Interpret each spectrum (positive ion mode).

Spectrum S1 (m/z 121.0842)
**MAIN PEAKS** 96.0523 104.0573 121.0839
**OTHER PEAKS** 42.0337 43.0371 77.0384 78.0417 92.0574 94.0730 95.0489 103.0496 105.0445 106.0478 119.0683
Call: Mass differences fit NH3 to 104.0573, HCN to 94.0730. No formula scored well. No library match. Retention 9.7 min. Collision energy 35.

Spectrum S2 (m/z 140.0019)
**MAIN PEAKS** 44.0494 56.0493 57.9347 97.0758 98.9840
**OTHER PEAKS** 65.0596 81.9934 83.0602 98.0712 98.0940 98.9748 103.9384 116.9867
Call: Likely inorganic or metal-containing ion. A better scan would help confirm this. Retention 9.7 min. Collision energy 35.

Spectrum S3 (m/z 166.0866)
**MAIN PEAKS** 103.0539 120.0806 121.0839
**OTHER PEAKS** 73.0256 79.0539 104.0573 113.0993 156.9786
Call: Mass differences fit CH2O2 to 120.0806. By mass alone: 120.0806 C8H10N+, 103.0539 C8H7+, 79.0539 C6H7+. Possible markers: 120.0806 (phenylalanine immonium). No formula scored well. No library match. Retention 9.7 min. Collision energy 35.

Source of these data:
Organism or sample type: Homo sapiens
MS platform: Thermo Orbitrap Fusion Lumos Tribrid
Material: CAR-T cells
Method: HILIC positive mode
Health: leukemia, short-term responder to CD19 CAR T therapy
Treatment: untreated control
Sample: outcome: Short term responders
Dataset: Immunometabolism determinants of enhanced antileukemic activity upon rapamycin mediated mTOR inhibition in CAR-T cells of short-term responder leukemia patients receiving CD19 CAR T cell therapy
